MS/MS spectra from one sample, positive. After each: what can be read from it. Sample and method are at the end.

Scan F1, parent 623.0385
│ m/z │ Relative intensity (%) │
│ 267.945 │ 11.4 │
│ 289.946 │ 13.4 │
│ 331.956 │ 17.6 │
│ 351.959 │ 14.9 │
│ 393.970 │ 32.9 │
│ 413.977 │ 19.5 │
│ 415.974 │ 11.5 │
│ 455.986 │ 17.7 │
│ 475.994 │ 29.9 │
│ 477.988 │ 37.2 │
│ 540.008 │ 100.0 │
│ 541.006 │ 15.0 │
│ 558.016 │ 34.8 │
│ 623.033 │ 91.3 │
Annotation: Likely inorganic or metal-containing ion. This scan alone may not settle the call. (p = 0.78). tR 46 s.

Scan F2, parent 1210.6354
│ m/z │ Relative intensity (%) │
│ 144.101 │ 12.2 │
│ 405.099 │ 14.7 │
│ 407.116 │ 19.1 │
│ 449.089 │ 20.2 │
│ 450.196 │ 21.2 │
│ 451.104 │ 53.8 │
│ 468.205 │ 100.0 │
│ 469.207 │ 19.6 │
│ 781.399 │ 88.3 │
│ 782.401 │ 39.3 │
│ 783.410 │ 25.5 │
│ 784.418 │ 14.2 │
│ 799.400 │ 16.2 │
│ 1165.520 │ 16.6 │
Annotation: Ion formula probably C57H96NO26+. (p = 0.54). tR 191 s.
Peak assignments: 144.101 C7H14NO2+; 799.400 C36H63O19+

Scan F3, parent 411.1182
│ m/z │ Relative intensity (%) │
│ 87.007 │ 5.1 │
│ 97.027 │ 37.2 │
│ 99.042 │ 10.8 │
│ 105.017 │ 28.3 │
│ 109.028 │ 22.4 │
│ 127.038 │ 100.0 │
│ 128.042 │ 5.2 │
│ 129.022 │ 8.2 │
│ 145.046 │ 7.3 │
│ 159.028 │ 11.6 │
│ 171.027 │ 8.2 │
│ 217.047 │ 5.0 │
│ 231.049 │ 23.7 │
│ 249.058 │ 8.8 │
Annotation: Ion formula probably C15H23O13+. (p = 0.80). tR 208 s.
Chance of each structure for C15H24O14 [M+H-H2O]+: 11% O=C(O)CC(=O)OCC1OC(OC2C(CO)OC(O)C(O)C2O)C(O)C(O)C1O (in silico); 6% O=C(O)CC(=O)OCC1OC(OCC2OC(O)C(O)C(O)C2O)C(O)C(O)C1O (in silico); 83% other
Peak assignments: 87.007 C3H3O3+; 97.027 C5H5O2+; 99.042 C5H7O2+; 105.017 C3H5O4+; 109.028 C6H5O2+; 127.038 C6H7O3+; 159.028 C6H7O5+; 171.027 C7H7O5+; 231.049 C9H11O7+

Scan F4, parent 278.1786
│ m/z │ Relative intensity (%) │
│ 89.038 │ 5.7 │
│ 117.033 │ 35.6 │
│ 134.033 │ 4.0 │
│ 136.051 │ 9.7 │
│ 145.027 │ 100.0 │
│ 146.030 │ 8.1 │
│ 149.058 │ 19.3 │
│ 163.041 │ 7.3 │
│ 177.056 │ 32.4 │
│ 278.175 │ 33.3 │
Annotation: Ion formula probably C16H24NO3+. (p = 0.52). tR 240 s.
Peak assignments: 89.038 C7H5+; 117.033 C8H5O+; 145.027 C9H5O2+; 177.056 C10H9O3+; 278.175 C16H24NO3+ (precursor)

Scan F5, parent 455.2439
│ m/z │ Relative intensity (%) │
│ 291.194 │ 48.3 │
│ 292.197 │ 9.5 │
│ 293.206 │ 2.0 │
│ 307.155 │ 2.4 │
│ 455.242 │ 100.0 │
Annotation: C25H36NaO6+; most likely C25H36O6 as [M+Na]+. No structure assigned. This ion alone may not settle the call. (p = 0.78). tR 304 s.
Peak assignments: 293.206 C16H30NaO3+; 455.242 C25H36NaO6+ (precursor)

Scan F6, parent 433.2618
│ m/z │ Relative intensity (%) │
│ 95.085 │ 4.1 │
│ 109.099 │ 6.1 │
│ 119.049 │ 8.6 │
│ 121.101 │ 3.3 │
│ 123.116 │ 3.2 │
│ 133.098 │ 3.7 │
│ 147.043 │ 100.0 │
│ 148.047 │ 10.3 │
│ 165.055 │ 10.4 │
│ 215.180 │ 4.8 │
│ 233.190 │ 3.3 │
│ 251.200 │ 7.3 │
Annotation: C25H37O6+; most likely C25H36O6 as [M+H]+. No structure assigned. (p = 0.87). tR 307 s.
Peak assignments: 95.085 C7H11+; 109.099 C8H13+; 119.049 C8H7O+; 147.043 C9H7O2+; 165.055 C9H9O3+; 215.180 C16H23+; 251.200 C16H27O2+

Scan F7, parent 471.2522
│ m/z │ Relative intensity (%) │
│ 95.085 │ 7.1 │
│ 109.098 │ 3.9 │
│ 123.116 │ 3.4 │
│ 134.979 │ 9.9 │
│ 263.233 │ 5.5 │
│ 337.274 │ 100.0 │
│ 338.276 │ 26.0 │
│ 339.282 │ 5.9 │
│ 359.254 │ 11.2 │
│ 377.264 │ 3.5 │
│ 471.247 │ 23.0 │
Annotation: C22H41NaO7P+; most likely C22H41O7P as [M+Na]+. No structure assigned. Likely class: Glycerophospholipids. (p = 0.88). tR 320 s.
Chance of each structure for C22H41O7P [M+Na]+: 48% CCCCCC=CCC=CCCCCCCCC(=O)OCC(O)COP(=O)(O)OC; 6% CCCCCC=CCC=CCCCCCCCC(=O)OC(CO)COP(=O)(O)OC (in silico); 46% other
Peak assignments: 263.233 C16H32NaO+; 359.254 C21H36NaO3+; 471.247 C22H41NaO7P+ (precursor)

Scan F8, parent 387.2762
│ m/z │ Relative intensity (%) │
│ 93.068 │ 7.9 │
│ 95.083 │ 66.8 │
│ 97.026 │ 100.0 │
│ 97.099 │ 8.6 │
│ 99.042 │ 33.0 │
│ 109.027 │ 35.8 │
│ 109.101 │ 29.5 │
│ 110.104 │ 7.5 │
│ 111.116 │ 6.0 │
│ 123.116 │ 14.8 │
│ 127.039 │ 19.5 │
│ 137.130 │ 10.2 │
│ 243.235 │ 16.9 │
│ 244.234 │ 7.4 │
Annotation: The ion is C21H39O6+. Some main peaks are unassigned, so the spectrum may be mixed. tR 358 s.

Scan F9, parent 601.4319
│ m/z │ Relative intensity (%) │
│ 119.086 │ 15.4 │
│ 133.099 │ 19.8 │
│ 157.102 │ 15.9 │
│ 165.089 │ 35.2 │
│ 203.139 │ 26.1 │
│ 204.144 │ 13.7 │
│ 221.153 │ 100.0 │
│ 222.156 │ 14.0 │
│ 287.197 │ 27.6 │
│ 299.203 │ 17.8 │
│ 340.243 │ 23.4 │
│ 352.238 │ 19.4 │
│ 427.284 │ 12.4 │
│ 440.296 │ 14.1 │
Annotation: Ion formula probably C40H57O4+. (p = 0.71). tR 448 s.
Peak assignments: 119.086 C9H11+; 157.102 C12H13+; 221.153 C14H21O2+; 299.203 C20H27O2+; 427.284 C27H39O4+

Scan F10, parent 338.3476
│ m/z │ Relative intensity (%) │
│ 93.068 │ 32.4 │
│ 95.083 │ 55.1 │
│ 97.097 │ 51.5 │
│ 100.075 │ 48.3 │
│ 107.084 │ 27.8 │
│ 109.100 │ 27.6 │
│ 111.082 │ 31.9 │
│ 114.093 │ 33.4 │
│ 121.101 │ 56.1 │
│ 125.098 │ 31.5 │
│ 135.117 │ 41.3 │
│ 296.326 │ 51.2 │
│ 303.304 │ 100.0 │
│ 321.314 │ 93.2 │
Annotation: Tentatively the lipid FA 22:1 amide (C22H43NO, [M+H]+). (p = 0.59). tR 481 s.
Peak assignments: 93.068 C7H9+; 100.075 C5H10NO+; 107.084 C8H11+; 109.100 C8H13+; 111.082 C7H11O+; 114.093 C6H12NO+; 121.101 C9H13+; 125.098 C8H13O+; 135.117 C10H15+; 303.304 C22H39+ loss of H2O + NH3; 321.314 C22H41O+ loss of NH3

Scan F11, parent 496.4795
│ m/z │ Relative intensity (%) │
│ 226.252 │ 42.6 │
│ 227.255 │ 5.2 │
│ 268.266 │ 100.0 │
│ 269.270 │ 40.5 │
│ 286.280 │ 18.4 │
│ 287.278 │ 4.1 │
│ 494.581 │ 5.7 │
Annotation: C31H62NO3+; most likely C31H61NO3 as [M+H]+. No structure assigned. (p = 0.75). tR 569 s.
Peak assignments: 226.252 C15H32N+; 268.266 C17H34NO+

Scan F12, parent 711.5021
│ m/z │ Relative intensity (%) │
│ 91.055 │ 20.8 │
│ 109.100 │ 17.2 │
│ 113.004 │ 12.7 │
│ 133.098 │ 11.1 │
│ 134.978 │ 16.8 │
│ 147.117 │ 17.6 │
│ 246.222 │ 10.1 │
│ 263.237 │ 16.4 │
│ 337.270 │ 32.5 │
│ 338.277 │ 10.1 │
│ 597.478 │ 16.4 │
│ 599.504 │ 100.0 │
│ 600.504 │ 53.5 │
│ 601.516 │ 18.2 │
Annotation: [M+H]+ of C40H71O8P; a weak lead is CCCCC=CCCCCCCCC(=O)OCC(COP(=O)(O)OC)OC(=O)CCCCCCCCC=CCC=CCC=CCCCCC or something close to it. (p = 0.50). tR 638 s.
Chance of each structure for C40H71O8P [M+H]+: 30% CCCCCC=CCC=CCCCCCCCC(=O)OCC(COP(=O)(O)OC)OC(=O)CCCCCCCC=CCC=CCCCCC; 10% CCC=CCC=CCC=CCCCCCC(=O)OC(COC(=O)CCCCCCCCCC=CCCCCCCCC)COP(=O)(O)OC; 6% CCCCC=CCC=CCCCCCCCC(=O)OCC(COP(=O)(O)OC)OC(=O)CCCCCCCC=CCC=CCCCCCC; 4% CCCCC=CCCCCCCCC(=O)OCC(COP(=O)(O)OC)OC(=O)CCCCCCCCC=CCC=CCC=CCCCCC; 3% CCC=CCC=CCC=CCCCCCCCC(=O)OC(COC(=O)CCCCCCCC=CCCCCCCCC)COP(=O)(O)OC; 47% other
Peak assignments: 91.055 C7H7+; 109.100 C8H13+; 147.117 C11H15+; 263.237 C18H31O+; 599.504 C39H67O4+

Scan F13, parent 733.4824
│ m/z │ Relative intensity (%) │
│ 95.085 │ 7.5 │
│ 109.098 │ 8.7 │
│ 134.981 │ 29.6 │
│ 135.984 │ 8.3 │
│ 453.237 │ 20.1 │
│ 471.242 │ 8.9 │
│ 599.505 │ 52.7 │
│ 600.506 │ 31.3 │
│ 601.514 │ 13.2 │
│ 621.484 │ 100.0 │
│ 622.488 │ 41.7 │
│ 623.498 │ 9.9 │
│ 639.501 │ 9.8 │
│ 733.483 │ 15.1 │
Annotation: C40H71NaO8P+; most likely C40H71O8P as [M+Na]+. No structure assigned. Likely class: Glycerophospholipids. This scan alone may not settle the call. (p = 0.75). tR 643 s.
Chance of each structure for C40H71O8P [M+Na]+: 30% CCCCCC=CCC=CCCCCCCCC(=O)OCC(COP(=O)(O)OC)OC(=O)CCCCCCCC=CCC=CCCCCC; 14% CCC=CCC=CCC=CCCCCCCCCCC(=O)OC(COC(=O)CCCCCCCC=CCCCCCC)COP(=O)(O)OC; 5% CCC=CCC=CCC=CCC=CCCCCCCCCC(=O)OC(COC(=O)CCCCCCCCCCCCC)COP(=O)(O)OC; 3% CCCCC=CCC=CCCCCCCCC(=O)OCC(COP(=O)(O)OC)OC(=O)CCCCCCCC=CCC=CCCCCCC; 48% other
Peak assignments: 134.981 CH5NaO4P+; 639.501 C39H68NaO5+ loss of CH3O3P; 733.483 C40H71NaO8P+ (precursor)

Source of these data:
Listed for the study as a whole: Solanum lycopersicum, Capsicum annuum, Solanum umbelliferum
Instrument: micrOTOF-Q II
Extract: ethyl acetate:methanol:water 2:2:1
Fruit state: green
Material: fruit
Project: 3D Nightshades MTQ
